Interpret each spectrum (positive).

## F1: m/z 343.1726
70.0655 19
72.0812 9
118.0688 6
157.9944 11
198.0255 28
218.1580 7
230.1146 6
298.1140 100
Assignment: Mass differences fit C2H7N to 298.1140. Small ions: 72.0812 C4H10N+, 70.0655 C4H8N+. Elutes at 0.5 min.

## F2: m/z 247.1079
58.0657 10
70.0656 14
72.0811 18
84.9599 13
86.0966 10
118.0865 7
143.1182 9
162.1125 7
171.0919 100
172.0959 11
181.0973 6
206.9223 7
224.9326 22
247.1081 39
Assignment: C13H15N2O3+; most likely C13H14N2O3 as [M+H]+. No structure assigned. Estimated probability 0.84. Elutes at 0.5 min.
Assigned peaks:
  247.1081 C13H15N2O3+ (precursor)
  181.0973 C9H13N2O2+ (loss of C4H2O)
  171.0919 C11H11N2+ (loss of C2H4O3)
  72.0811 C4H10N+
  70.0656 C4H8N+
  58.0657 C3H8N+

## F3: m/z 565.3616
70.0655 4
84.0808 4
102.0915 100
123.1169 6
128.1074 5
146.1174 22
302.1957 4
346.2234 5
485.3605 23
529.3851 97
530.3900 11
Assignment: Mass differences fit HCl to 529.3851. Small ions: 123.1169 C9H15+. Elutes at 1.8 min.

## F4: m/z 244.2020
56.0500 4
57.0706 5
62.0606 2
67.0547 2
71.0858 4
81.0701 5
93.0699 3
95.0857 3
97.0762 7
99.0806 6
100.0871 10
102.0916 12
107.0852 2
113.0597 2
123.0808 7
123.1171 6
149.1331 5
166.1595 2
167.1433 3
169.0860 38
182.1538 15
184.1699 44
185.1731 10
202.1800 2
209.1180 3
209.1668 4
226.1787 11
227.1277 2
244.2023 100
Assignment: Small ions: 123.1171 C9H15+, 102.0916 C5H12NO+, 97.0762 C5H9N2+, 95.0857 C7H11+, 93.0699 C7H9+, 81.0701 C6H9+, 71.0858 C5H11+, 67.0547 C5H7+, 57.0706 C4H9+, 56.0500 C3H6N+. Elutes at 2.3 min.

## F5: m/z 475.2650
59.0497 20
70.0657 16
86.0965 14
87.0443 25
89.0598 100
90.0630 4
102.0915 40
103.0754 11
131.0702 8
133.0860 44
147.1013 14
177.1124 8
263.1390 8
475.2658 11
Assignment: Small ions: 89.0598 C4H9O2+, 87.0443 C4H7O2+, 86.0965 C5H12N+, 70.0657 C4H8N+, 59.0497 C3H7O+. Tentative formulas, best first: C22H39N2O9+ (score 0.20, explains 86%). Elutes at 2.3 min.

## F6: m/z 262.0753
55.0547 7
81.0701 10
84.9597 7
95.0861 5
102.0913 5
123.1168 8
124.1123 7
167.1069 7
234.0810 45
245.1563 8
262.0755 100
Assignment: Mass differences fit CO to 234.0810. Small ions: 124.1123 C8H14N+, 123.1168 C9H15+, 95.0861 C7H11+, 81.0701 C6H9+, 55.0547 C4H7+. Elutes at 2.7 min.

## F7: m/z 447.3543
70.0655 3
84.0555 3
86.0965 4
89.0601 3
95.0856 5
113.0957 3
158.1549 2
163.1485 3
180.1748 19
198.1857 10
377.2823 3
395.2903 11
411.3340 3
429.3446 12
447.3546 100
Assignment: Mass differences fit H2O to 429.3446, 2 H2O to 411.3340. Small ions: 163.1485 C12H19+, 158.1549 C9H20NO+, 95.0856 C7H11+, 89.0601 C4H9O2+, 86.0965 C5H12N+, 84.0555 C3H6N3+, 70.0655 C4H8N+. Tentative formulas, best first: C22H47N4O5+ (score 0.22, explains 84%). Elutes at 2.7 min.

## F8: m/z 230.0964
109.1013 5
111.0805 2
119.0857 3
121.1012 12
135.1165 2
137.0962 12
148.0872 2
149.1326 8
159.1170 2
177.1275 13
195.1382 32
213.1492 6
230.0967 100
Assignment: Tentative composition C9H16N3O2S+. This scan alone may not settle the call. Elutes at 2.8 min.

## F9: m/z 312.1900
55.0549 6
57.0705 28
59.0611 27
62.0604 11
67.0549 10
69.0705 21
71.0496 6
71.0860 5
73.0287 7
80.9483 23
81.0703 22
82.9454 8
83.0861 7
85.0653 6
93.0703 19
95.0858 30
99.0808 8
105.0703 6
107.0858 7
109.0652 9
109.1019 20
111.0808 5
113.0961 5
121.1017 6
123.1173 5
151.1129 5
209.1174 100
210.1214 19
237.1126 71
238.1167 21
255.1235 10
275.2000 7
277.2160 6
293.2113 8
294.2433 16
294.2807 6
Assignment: Tentative formulas, best first: C15H26N3O4+ (score 0.63, explains 71%). Top candidate: [M+H]+ of C15H25N3O4. Under C15H26N3O4+: peaks explained: 237.1126 C13H17O4+, 209.1174 C12H17O3+, 151.1129 C10H15O+, 123.1173 C9H15+, 121.1017 C9H13+, 113.0961 C7H13O+, 111.0808 C7H11O+, 109.1019 C8H13+, 109.0652 C7H9O+, 107.0858 C8H11+, 105.0703 C8H9+, 99.0808 C6H11O+, 95.0858 C7H11+, 93.0703 C7H9+, 85.0653 C5H9O+, 83.0861 C6H11+, 81.0703 C6H9+, 73.0287 C3H5O2+, 71.0860 C5H11+, 71.0496 C4H7O+, 69.0705 C5H9+, 67.0549 C5H7+, 62.0604 C2H8NO+, 59.0611 C2H7N2+, 57.0705 C4H9+, 55.0549 C4H7+. Elutes at 3.7 min.

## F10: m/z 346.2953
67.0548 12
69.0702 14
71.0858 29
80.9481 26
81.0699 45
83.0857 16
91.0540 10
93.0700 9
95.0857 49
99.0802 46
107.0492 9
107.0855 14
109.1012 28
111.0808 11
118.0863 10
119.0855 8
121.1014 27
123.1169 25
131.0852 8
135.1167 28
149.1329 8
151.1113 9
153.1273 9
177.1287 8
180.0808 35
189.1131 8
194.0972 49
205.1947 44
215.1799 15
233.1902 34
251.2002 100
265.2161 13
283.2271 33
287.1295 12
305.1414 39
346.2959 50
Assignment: Tentative composition C19H40NO4+. This scan alone may not settle the call. Estimated probability 0.76. Elutes at 3.7 min.
Assigned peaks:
  346.2959 C19H40NO4+ (precursor)
  283.2271 C17H31O3+ (loss of C2H9NO)
  265.2161 C17H29O2+ (loss of C2H11NO2)
  251.2002 C16H27O2+ (loss of C3H13NO2)
  233.1902 C16H25O+
  215.1799 C16H23+
  189.1131 C9H17O4+
  153.1273 C10H17O+
  151.1113 C10H15O+
  149.1329 C11H17+
  135.1167 C10H15+
  131.0852 C10H11+
  123.1169 C9H15+
  121.1014 C9H13+
  119.0855 C9H11+
  111.0808 C7H11O+
  109.1012 C8H13+
  107.0855 C8H11+
  107.0492 C7H7O+
  99.0802 C6H11O+
  95.0857 C7H11+
  93.0700 C7H9+
  91.0540 C7H7+
  83.0857 C6H11+
  81.0699 C6H9+
  71.0858 C5H11+
  69.0702 C5H9+
  67.0548 C5H7+

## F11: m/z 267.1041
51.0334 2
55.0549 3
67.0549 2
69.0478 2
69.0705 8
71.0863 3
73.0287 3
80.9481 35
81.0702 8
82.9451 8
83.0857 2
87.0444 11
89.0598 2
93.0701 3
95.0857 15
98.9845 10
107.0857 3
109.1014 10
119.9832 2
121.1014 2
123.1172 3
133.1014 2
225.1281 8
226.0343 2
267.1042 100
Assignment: Small ions: 133.1014 C10H13+, 123.1172 C9H15+, 121.1014 C9H13+, 109.1014 C8H13+, 107.0857 C8H11+, 95.0857 C7H11+, 93.0701 C7H9+, 89.0598 C4H9O2+, 87.0444 C4H7O2+, 83.0857 C6H11+, 81.0702 C6H9+, 73.0287 C3H5O2+, 71.0863 C5H11+, 69.0705 C5H9+, 67.0549 C5H7+, 55.0549 C4H7+. Elutes at 4.8 min.

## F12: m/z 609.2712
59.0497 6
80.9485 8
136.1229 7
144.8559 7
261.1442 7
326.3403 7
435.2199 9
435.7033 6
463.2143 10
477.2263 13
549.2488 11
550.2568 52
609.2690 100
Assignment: Tentative composition C35H37N4O6+. Elutes at 5.6 min.

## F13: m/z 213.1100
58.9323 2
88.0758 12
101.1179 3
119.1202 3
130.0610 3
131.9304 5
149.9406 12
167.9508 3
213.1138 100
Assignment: Likely inorganic or metal-containing ion. Estimated probability 0.80. Elutes at 6.1 min.

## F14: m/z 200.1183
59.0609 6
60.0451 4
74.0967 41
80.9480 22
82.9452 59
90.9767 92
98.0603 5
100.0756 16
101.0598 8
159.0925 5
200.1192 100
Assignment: Small ions: 74.0967 C4H12N+. Elutes at 8.2 min.

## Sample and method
Source given for the study: environmental samples
Instrument: Q Exactive
Study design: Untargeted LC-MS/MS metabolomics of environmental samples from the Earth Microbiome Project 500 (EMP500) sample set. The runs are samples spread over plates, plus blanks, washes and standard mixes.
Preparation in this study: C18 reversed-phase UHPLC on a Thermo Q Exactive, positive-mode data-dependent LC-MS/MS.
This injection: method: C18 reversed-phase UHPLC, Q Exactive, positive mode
Title: EMP 500 Metabolomics
